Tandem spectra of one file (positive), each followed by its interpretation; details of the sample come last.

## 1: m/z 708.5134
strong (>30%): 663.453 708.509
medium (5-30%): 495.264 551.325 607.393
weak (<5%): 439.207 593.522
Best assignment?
Precursor loses C2H7N to 663.453. Tentative formulas, best first: C37H75NO9P+, score 0.17. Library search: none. It comes off at 460 s.

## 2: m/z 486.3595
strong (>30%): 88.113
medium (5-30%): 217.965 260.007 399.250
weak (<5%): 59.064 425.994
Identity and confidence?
Tentative composition C28H49NNaO4+. This ion alone may not settle the call. It comes off at 465 s.
Peak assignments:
  88.113 C5H14N+
  399.250 C23H36NaO4+ (loss of C5H13N)

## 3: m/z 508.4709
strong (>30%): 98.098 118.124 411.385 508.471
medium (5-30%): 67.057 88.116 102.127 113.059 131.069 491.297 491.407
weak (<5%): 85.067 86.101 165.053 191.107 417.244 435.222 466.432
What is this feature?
Tentative formulas, best first: C32H62NO3+, score 0.65. Under C32H62NO3+: assigned ions: 411.385 C26H51O3+, 191.107 C12H15O2+, 131.069 C6H11O3+, 118.124 C6H16NO+, 113.059 C6H9O2+, 102.127 C6H16N+, 98.098 C6H12N+. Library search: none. It comes off at 468 s.

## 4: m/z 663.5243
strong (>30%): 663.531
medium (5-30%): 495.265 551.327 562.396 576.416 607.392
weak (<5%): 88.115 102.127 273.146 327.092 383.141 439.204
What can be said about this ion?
Tentative composition C39H76KO5+. This ion alone may not settle the call. It comes off at 531 s.

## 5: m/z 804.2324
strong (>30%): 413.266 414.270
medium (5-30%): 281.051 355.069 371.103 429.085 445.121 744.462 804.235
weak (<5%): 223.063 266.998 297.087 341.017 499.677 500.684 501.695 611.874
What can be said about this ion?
Likely siloxane background ion. This scan alone may not settle the call. It comes off at 575 s.

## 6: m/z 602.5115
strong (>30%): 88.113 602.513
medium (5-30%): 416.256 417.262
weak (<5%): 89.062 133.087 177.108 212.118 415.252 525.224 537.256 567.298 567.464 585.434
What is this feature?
Small ions: 88.113 C5H14N+. Tentative formulas, best first: C38H68NO4+, score 0.27. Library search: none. It comes off at 674 s.

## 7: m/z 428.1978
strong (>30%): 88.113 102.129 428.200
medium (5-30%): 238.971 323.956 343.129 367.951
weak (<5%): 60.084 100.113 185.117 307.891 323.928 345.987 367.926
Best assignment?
Small ions: 102.129 C6H16N+, 88.113 C5H14N+. Tentative formulas, best first: C24H31NO4P+, score 0.33. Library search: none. It comes off at 717 s.

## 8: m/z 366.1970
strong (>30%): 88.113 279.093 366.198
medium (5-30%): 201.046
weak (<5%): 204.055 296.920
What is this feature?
Small ions: 88.113 C5H14N+. Tentative formulas, best first: C22H28N3S+, score 0.09. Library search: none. It comes off at 764 s.

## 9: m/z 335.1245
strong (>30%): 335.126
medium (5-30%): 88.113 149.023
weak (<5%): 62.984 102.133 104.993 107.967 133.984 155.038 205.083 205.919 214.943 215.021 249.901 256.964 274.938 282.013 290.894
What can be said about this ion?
Small ions: 88.113 C5H14N+. Tentative formulas, best first: C16H19N2O6+, score 0.13. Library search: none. It comes off at 781 s.

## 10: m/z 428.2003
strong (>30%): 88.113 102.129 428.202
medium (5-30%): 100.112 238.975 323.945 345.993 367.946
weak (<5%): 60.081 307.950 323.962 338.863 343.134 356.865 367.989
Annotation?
Small ions: 102.129 C6H16N+, 100.112 C6H14N+, 88.113 C5H14N+. Tentative formulas, best first: C31H26NO+, score 0.22; C23H30N3O3S+, score 0.08. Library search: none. It comes off at 843 s.

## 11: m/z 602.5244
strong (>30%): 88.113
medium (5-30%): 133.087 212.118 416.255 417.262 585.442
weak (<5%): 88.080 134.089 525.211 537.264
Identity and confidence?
Small ions: 88.113 C5H14N+. Tentative formulas, best first: C35H73NO4P+, score 0.15. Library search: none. It comes off at 924 s.

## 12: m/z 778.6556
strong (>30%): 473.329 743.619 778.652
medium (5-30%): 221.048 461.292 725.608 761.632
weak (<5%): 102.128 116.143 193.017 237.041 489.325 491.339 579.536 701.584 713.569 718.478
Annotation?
Precursor loses NH3 to 761.632, H2O + NH3 to 743.619. No confident formula. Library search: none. It comes off at 927 s.

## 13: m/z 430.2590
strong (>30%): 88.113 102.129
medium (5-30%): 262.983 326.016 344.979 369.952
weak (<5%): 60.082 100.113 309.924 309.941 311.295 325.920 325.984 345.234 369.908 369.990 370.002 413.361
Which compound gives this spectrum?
Small ions: 102.129 C6H16N+, 88.113 C5H14N+. Tentative formulas, best first: C22H40NO5S+, score 0.13; C25H36NO5+, score 0.12. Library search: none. It comes off at 981 s.

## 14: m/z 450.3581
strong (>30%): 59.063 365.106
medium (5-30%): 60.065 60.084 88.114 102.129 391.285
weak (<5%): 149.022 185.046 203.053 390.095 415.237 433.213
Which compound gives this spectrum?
Small ions: 102.129 C6H16N+, 88.114 C5H14N+. No confident formula. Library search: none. It comes off at 990 s.

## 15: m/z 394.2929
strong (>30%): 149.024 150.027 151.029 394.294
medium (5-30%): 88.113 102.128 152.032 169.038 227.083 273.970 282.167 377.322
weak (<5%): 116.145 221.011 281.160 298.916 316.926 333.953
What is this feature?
Small ions: 116.145 C7H18N+, 102.128 C6H16N+, 88.113 C5H14N+. No confident formula. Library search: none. It comes off at 994 s.

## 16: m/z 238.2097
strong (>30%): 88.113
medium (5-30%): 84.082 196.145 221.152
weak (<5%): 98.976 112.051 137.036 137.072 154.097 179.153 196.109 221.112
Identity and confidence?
No confident formula. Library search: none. It comes off at 1020 s.

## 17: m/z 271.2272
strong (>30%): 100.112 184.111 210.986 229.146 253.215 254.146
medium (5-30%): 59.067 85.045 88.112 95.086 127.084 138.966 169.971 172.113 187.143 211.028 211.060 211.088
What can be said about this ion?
Small ions: 95.086 C7H11+. No confident formula. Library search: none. It comes off at 1144 s.

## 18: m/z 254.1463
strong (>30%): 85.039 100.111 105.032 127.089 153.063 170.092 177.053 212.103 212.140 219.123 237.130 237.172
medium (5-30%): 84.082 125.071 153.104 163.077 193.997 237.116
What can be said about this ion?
Small ions: 100.111 C6H14N+, 85.039 C3H5N2O+, 84.082 C5H10N+. Commonly read as 84.082 (lysine or pipecolate immonium), though other structures fit. No confident formula. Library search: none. It comes off at 1159 s.

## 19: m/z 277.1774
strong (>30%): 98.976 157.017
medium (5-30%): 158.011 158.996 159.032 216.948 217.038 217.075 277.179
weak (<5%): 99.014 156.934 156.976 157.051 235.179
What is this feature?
Reads as calcium adduct ion (CaC11H29N2O3+). It comes off at 1163 s.

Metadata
Sample origin: Rattus norvegicus
This injection: material: lipid standards; method: RP LC-QTOF
Data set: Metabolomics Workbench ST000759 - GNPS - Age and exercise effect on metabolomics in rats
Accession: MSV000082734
